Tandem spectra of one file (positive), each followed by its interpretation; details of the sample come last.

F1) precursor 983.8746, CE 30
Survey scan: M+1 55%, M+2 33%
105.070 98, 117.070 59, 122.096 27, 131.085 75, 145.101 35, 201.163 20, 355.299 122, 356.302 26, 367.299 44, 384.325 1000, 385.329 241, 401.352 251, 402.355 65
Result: Fragments with one fitting formula: 131.085 C10H11+, 117.070 C9H9+, 105.070 C8H9+. Observed at 1107 s.

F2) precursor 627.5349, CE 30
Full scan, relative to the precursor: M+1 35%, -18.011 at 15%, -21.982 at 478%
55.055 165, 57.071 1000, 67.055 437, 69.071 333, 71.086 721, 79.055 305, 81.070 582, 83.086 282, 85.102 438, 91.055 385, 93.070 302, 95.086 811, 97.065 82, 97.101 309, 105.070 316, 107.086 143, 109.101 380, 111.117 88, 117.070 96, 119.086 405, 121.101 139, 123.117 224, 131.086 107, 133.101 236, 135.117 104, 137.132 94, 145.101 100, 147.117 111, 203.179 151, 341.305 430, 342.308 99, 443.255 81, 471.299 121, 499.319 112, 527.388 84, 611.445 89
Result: Tentative composition C41H71O4+. Observed at 1102 s.
Assigned peaks: 341.305 C21H41O3+; 203.179 C15H23+; 147.117 C11H15+; 145.101 C11H13+; 137.132 C10H17+; 135.117 C10H15+; 133.101 C10H13+; 131.086 C10H11+; 121.101 C9H13+; 119.086 C9H11+; 117.070 C9H9+; 111.117 C8H15+; 109.101 C8H13+; 107.086 C8H11+; 105.070 C8H9+; 97.101 C7H13+; 97.065 C6H9O+; 95.086 C7H11+; 93.070 C7H9+; 91.055 C7H7+; 85.102 C6H13+; 83.086 C6H11+; 81.070 C6H9+; 79.055 C6H7+; 71.086 C5H11+; 69.071 C5H9+; 67.055 C5H7+; 57.071 C4H9+; 55.055 C4H7+

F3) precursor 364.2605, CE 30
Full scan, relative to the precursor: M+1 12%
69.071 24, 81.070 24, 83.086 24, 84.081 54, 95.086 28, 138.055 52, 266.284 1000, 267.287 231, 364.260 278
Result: Tentative composition C18H39NO4P+. Observed at 1105 s.

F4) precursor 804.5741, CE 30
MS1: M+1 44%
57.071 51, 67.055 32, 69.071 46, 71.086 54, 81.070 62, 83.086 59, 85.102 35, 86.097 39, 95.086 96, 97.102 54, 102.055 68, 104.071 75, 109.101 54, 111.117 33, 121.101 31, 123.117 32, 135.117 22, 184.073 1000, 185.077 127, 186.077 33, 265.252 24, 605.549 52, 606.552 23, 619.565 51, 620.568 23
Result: Probably PS 37:1, C43H82NO10P, as [M+H]+. Observed at 1100 s.
Assigned peaks: 619.565 C40H75O4+; 184.073 C5H15NO4P+; 109.101 C8H13+; 104.071 C4H10NO2+; 102.055 C4H8NO2+; 97.102 C7H13+; 95.086 C7H11+; 83.086 C6H11+; 81.070 C6H9+; 71.086 C5H11+; 69.071 C5H9+; 57.071 C4H9+

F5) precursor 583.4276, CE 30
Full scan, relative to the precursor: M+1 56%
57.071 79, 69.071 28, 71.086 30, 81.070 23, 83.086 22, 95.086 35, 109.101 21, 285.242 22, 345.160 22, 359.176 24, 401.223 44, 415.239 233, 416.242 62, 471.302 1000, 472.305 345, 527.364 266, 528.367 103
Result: C37H60O3P+; most likely C37H59O3P as [M+H]+. No structure assigned. Class: Benzene and substituted derivatives. Observed at 1099 s.
Ranked candidates for C37H59O3P [M+H]+: CCCCC(CC)COP1Oc2c(cc(C(C)(C)C)cc2C(C)(C)C)Cc2cc(C(C)(C)C)cc(C(C)(C)C)c2O1: 18%; CCCCCCCCOP1Oc2c(cc(C(C)(C)C)cc2C(C)(C)C)Cc2cc(C(C)(C)C)cc(C(C)(C)C)c2O1: 11%; CCCCCCCCOc1c(C(C)(C)C)cc(C(C)(C)C)c2c1Cc1cc(C(C)(C)C)cc(C(C)(C)C)c1OPO2: 3%; other: 68%
Assigned peaks: 527.364 C33H52O3P+ loss of C4H8; 471.302 C29H44O3P+; 57.071 C4H9+

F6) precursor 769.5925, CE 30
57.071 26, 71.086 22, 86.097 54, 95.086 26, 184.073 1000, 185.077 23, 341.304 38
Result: Probably PC O-36:4, C44H82NO7P, as [M+H]+. What was isolated is the M+1 isotope of that ion. The spectrum may be mixed. Observed at 1100 s.

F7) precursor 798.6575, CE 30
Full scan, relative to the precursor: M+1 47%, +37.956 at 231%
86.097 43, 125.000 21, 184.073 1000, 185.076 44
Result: [M+H]+ of SM 41:3;O2, C46H89N2O6P. What was isolated is the M+1 isotope of that ion. Observed at 1103 s.

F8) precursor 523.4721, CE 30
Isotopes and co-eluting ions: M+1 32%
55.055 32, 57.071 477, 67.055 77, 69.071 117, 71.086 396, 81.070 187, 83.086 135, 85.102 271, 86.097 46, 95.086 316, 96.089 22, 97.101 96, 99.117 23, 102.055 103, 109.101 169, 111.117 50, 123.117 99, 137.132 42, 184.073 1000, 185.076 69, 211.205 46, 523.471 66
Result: Fragments with one fitting formula: 111.117 C8H15+, 109.101 C8H13+, 102.055 C4H8NO2+, 97.101 C7H13+, 95.086 C7H11+, 85.102 C6H13+, 83.086 C6H11+, 81.070 C6H9+, 71.086 C5H11+, 69.071 C5H9+, 67.055 C5H7+. Observed at 1098 s.

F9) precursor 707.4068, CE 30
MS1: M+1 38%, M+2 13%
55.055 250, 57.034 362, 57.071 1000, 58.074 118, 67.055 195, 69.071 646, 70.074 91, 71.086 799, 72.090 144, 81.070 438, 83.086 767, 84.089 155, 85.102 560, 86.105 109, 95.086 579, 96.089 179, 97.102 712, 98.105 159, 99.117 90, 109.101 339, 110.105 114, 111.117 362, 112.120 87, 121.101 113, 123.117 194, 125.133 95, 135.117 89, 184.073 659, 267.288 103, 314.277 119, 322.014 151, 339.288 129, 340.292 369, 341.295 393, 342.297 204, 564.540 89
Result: Fragments with one fitting formula: 135.117 C10H15+, 125.133 C9H17+, 121.101 C9H13+, 111.117 C8H15+, 109.101 C8H13+, 99.117 C7H15+, 97.102 C7H13+, 95.086 C7H11+, 85.102 C6H13+, 83.086 C6H11+, 81.070 C6H9+, 71.086 C5H11+, 69.071 C5H9+, 67.055 C5H7+. Observed at 1105 s.

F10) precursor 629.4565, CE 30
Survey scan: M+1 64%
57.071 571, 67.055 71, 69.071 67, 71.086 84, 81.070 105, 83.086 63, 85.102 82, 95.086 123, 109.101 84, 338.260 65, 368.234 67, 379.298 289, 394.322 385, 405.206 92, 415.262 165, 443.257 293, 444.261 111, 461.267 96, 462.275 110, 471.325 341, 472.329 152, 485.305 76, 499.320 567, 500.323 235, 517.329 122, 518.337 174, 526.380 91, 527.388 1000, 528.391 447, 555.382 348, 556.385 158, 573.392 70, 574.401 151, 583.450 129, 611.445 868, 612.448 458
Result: Fragments with one fitting formula: 109.101 C8H13+, 95.086 C7H11+, 85.102 C6H13+, 83.086 C6H11+, 81.070 C6H9+, 71.086 C5H11+, 69.071 C5H9+, 67.055 C5H7+. Observed at 1107 s.

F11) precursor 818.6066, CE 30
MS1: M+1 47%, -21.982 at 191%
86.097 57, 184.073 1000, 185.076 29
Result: C48H85NO7P+; most likely C48H84NO7P as [M+H]+. No structure assigned. Class: Glycerophospholipids. Observed at 1105 s.
Assigned peaks: 184.073 C5H15NO4P+; 86.097 C5H12N+

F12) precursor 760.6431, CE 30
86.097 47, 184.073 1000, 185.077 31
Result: [M+H]+ of SM 38:1;O2, C43H87N2O6P. What was isolated is the M+1 isotope of that ion. The spectrum may be mixed. Observed at 1104 s.

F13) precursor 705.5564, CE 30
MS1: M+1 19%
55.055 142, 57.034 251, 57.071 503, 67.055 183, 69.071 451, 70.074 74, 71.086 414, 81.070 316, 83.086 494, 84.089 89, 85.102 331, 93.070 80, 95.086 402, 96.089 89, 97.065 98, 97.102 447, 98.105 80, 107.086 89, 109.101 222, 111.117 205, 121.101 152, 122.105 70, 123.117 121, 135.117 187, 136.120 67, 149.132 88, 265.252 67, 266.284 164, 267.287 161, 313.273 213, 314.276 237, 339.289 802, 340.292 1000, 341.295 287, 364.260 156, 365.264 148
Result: Fragments with one fitting formula: 149.132 C11H17+, 135.117 C10H15+, 121.101 C9H13+, 111.117 C8H15+, 109.101 C8H13+, 107.086 C8H11+, 97.102 C7H13+, 97.065 C6H9O+, 95.086 C7H11+, 93.070 C7H9+, 85.102 C6H13+, 83.086 C6H11+, 81.070 C6H9+, 71.086 C5H11+, 69.071 C5H9+, 67.055 C5H7+. Observed at 1107 s.

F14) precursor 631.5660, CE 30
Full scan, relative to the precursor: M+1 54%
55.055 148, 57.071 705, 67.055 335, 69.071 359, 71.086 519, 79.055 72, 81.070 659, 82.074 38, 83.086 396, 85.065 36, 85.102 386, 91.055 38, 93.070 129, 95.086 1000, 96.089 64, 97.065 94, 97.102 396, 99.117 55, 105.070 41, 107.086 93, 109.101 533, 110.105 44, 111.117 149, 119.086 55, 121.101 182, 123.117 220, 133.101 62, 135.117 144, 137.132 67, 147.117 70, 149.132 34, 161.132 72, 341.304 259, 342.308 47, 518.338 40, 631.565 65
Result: C41H75O4+; most likely C41H76O5 as [M+H-H2O]+. No structure assigned. Class: Glycerolipids. This scan alone may not settle the call. Observed at 1102 s.
Assigned peaks: 631.565 C41H75O4+ precursor; 341.304 C21H41O3+; 161.132 C12H17+; 147.117 C11H15+; 137.132 C10H17+; 135.117 C10H15+; 133.101 C10H13+; 121.101 C9H13+; 119.086 C9H11+; 111.117 C8H15+; 109.101 C8H13+; 107.086 C8H11+; 105.070 C8H9+; 99.117 C7H15+; 97.102 C7H13+; 97.065 C6H9O+; 95.086 C7H11+; 93.070 C7H9+; 85.102 C6H13+; 83.086 C6H11+; 81.070 C6H9+; 79.055 C6H7+; 71.086 C5H11+; 69.071 C5H9+; 67.055 C5H7+; 57.071 C4H9+; 55.055 C4H7+

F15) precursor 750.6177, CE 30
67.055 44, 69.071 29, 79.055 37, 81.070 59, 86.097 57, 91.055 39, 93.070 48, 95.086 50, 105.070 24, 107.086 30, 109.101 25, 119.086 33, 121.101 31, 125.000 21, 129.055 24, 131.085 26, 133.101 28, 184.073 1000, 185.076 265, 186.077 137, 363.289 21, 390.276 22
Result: Fragments with one fitting formula: 86.097 C5H12N+, 81.070 C6H9+. The spectrum may be mixed. Observed at 1099 s.

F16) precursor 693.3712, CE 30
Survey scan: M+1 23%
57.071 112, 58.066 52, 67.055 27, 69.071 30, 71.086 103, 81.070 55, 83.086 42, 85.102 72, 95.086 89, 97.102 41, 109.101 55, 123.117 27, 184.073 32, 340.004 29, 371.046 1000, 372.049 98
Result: Fragments with one fitting formula: 109.101 C8H13+, 95.086 C7H11+, 85.102 C6H13+, 81.070 C6H9+, 71.086 C5H11+. Observed at 1101 s.

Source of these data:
Source: Cricetulus griseus
Mass spectrometer: Thermo Q Exactive Orbitrap
Extract: acidified chloroform/methanol (1:2)
Material: Golgi membrane from CHO cells
Run details: chromatography: Reversed phase; ACQUITY BEH C8 column (2.1 × 100 mm, 1.7 µm); Golgi membrane sample
Title: Analysis of short chain phosphatidylcholine (PC) on the Golgi membrane
Accession: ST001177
